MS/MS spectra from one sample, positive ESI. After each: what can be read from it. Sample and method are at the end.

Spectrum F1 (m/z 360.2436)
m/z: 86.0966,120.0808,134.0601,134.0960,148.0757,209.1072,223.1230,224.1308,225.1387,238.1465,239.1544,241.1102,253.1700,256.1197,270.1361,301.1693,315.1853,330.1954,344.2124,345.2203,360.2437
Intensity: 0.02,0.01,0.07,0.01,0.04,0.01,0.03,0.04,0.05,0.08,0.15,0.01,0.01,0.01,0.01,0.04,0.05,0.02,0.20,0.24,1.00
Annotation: Likely 4-{bis[4-(dimethylamino)phenyl]methyl}-N-methylaniline, CNc1ccc(C(c2ccc(N(C)C)cc2)c2ccc(N(C)C)cc2)cc1 (C24H29N3, [M+H]+). Estimated probability 0.72. tR 136 s.
Ranked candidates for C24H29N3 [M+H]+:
- 4-{bis[4-(dimethylamino)phenyl]methyl}-N-methylaniline, CNc1ccc(C(c2ccc(N(C)C)cc2)c2ccc(N(C)C)cc2)cc1: 72%
- something else: 28%
Annotated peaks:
- 360.2437 = C24H30N3+ precursor
- 345.2203 = C23H27N3+•
- 344.2124 = C23H26N3+ (loss of CH4)
- 330.1954 = C22H24N3+ (loss of C2H6)
- 315.1853 = C22H23N2+ (loss of C2H7N)
- 301.1693 = C21H21N2+ (loss of C3H9N)
- 253.1700 = C17H21N2+ (loss of C7H9N)
- 239.1544 = C16H19N2+ (loss of C8H11N)
- 238.1465 = C16H18N2+•
- 225.1387 = C15H17N2+ (loss of C9H13N)
- 224.1308 = C15H16N2+•
- 223.1230 = C15H15N2+ (loss of C9H15N)
- 120.0808 = C8H10N+
- 86.0966 = C5H12N+

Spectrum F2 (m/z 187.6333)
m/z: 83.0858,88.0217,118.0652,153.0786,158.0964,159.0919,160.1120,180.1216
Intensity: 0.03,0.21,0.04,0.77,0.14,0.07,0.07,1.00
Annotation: Unknown. tR 159 s.

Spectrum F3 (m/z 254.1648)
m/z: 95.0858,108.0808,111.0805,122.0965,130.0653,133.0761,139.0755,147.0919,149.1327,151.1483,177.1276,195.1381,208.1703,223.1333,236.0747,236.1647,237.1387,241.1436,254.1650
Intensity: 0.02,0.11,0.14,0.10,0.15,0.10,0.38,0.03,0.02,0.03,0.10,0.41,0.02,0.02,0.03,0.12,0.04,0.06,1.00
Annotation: Best ion formula, uncertain: C16H20N3+. tR 175 s.

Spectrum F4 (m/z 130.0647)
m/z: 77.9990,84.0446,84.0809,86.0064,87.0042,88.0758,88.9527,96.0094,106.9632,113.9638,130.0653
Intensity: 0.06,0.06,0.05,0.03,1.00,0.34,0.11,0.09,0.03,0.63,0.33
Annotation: Unassigned. tR 182 s.

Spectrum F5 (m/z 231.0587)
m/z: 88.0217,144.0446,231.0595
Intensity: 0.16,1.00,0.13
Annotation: [M+H]+ of C12H10N2OS; best candidate, uncertain: 3-(4,5-dihydro-1,3-thiazole-2-carbonyl)-1H-indole, O=C(C1=NCCS1)c1c[nH]c2ccccc12. Class: Indoles and derivatives. Estimated probability 0.56. tR 210 s.
Ranked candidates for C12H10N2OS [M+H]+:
- 3-(4,5-dihydro-1,3-thiazole-2-carbonyl)-1H-indole, O=C(C1=NCCS1)c1c[nH]c2ccccc12: 56%
- something else: 44%
Annotated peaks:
- 231.0595 = C12H11N2OS+ precursor
- 144.0446 = C9H6NO+ (loss of C3H5NS)
- 88.0217 = C3H6NS+ (loss of C9H5NO)

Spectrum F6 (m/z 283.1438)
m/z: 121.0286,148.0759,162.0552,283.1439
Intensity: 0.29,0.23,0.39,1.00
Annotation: [M+H]+ of C17H18N2O2; best candidate, uncertain: N-[4-[4-(dimethylamino)benzoyl]phenyl]acetamide, CC(=O)Nc1ccc(C(=O)c2ccc(N(C)C)cc2)cc1. Estimated probability 0.57. tR 223 s.
Ranked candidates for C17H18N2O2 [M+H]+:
- N-[4-[4-(dimethylamino)benzoyl]phenyl]acetamide, CC(=O)Nc1ccc(C(=O)c2ccc(N(C)C)cc2)cc1: 57%
- something else: 43%
Annotated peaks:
- 283.1439 = C17H19N2O2+ precursor
- 162.0552 = C9H8NO2+ (loss of C8H11N)
- 148.0759 = C9H10NO+ (loss of C8H9NO)
- 121.0286 = C7H5O2+ (loss of C10H14N2)

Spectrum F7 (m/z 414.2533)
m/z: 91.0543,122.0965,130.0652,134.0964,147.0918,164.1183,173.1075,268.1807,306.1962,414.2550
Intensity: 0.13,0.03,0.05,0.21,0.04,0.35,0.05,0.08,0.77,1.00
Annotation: C27H32N3O+; most likely C27H31N3O as [M+H]+. No structure assigned. Estimated probability 0.79. tR 264 s.
Annotated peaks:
- 414.2550 = C27H32N3O+ precursor
- 306.1962 = C20H24N3+ (loss of C7H8O)
- 268.1807 = C17H22N3+ (loss of C10H10O)
- 173.1075 = C11H13N2+
- 164.1183 = C9H14N3+
- 147.0918 = C9H11N2+
- 134.0964 = C9H12N+
- 130.0652 = C9H8N+
- 91.0543 = C7H7+

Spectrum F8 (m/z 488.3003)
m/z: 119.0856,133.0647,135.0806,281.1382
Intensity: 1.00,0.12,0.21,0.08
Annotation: Best ion formula, uncertain: C28H42NO6+. Estimated probability 0.77. tR 275 s.
Annotated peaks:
- 281.1382 = C15H21O5+
- 135.0806 = C9H11O+
- 133.0647 = C9H9O+
- 119.0856 = C9H11+

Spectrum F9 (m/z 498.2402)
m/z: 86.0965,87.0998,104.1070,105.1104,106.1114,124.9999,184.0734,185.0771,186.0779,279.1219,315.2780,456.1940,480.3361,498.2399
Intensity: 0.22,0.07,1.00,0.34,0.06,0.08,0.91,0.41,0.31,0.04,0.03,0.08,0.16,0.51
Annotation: By mass alone: 104.1070 C5H14NO+, 86.0965 C5H12N+. Commonly read as 104.1070 (choline), though other structures fit. tR 300 s.

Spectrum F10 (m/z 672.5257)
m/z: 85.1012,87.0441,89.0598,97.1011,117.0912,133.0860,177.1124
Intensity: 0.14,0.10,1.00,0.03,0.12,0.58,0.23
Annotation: Tentatively CCCCCCCCCCCCCCOCCOCCOCCOCCOCCOCCOCCOCCOCCOCCO or a related isomer (C34H70O11, [M+NH4]+). Estimated probability 0.57. tR 380 s.
Ranked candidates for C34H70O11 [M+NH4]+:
- CCCCCCCCCCCCCCOCCOCCOCCOCCOCCOCCOCCOCCOCCOCCO: 57%
- something else: 43%
Annotated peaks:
- 177.1124 = C8H17O4+
- 133.0860 = C6H13O3+
- 117.0912 = C6H13O2+
- 89.0598 = C4H9O2+
- 87.0441 = C4H7O2+
- 85.1012 = C6H13+

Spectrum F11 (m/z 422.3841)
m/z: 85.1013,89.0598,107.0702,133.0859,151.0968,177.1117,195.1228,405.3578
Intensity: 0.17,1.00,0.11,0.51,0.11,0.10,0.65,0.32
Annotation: Tentatively 2-[2-[2-(2-pentadecoxyethoxy)ethoxy]ethoxy]ethanol, CCCCCCCCCCCCCCCOCCOCCOCCOCCO or a related isomer (C23H48O5, [M+NH4]+). Class: Organooxygen compounds. Estimated probability 0.52. tR 405 s.
Ranked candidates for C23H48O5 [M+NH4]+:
- 2-[2-[2-(2-pentadecoxyethoxy)ethoxy]ethoxy]ethanol, CCCCCCCCCCCCCCCOCCOCCOCCOCCO: 52%
- something else: 48%
Annotated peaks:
- 405.3578 = C23H49O5+ (loss of NH3)
- 195.1228 = C8H19O5+
- 151.0968 = C6H15O4+
- 107.0702 = C4H11O3+
- 85.1013 = C6H13+

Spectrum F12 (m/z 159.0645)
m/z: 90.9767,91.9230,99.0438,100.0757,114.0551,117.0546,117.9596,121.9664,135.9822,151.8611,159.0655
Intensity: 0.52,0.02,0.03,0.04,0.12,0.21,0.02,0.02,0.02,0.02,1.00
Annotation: Best ion formula, uncertain: C7H11O4+. tR 413 s.

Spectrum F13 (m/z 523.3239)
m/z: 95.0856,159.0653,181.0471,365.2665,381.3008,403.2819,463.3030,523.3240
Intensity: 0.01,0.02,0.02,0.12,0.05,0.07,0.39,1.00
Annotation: C27H48NaO8+; most likely C27H48O8 as [M+Na]+. No structure assigned. Estimated probability 1.00. tR 414 s.
Ranked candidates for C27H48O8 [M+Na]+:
- 2,3-diacetyloxypropyl 12-acetyloxyoctadecanoate, CCCCCCC(CCCCCCCCCCC(=O)OCC(COC(C)=O)OC(C)=O)OC(C)=O: 30%
- 1,3-diacetyloxypropan-2-yl 12-acetyloxyoctadecanoate, CCCCCCC(CCCCCCCCCCC(=O)OC(COC(C)=O)COC(C)=O)OC(C)=O: 13%
- CCCCCCCC(CCCCCCCCCC(=O)OCC(COC(C)=O)OC(C)=O)OC(C)=O: 10%
- 2,3-diacetyloxypropyl 10-acetyloxyoctadecanoate, CCCCCCCCC(CCCCCCCCC(=O)OCC(COC(C)=O)OC(C)=O)OC(C)=O: 5%
- 2,3-diacetyloxypropyl 3-acetyloxyoctadecanoate, CCCCCCCCCCCCCCCC(CC(=O)OCC(COC(C)=O)OC(C)=O)OC(C)=O: 4%
- something else: 38%
Annotated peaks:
- 523.3240 = C27H48NaO8+ precursor
- 463.3030 = C25H44NaO6+ (loss of C2H4O2)
- 403.2819 = C23H40NaO4+ (loss of C4H8O4)
- 381.3008 = C23H41O4+ (loss of C4H7NaO4)
- 365.2665 = C20H38NaO4+ (loss of C7H10O4)
- 181.0471 = C7H10NaO4+
- 159.0653 = C7H11O4+

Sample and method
Species: Homo sapiens
Mass spectrometer: Q Exactive
Study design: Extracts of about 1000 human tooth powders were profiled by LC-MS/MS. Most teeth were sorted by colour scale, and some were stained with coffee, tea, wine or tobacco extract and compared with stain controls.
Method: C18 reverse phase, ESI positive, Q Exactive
Clinical group: no disease reported
Material: tooth powder
Extract: methanol-water (1:1)
Data set: phase2 1000 teeth
Keywords: Teeth, Stains
Accession: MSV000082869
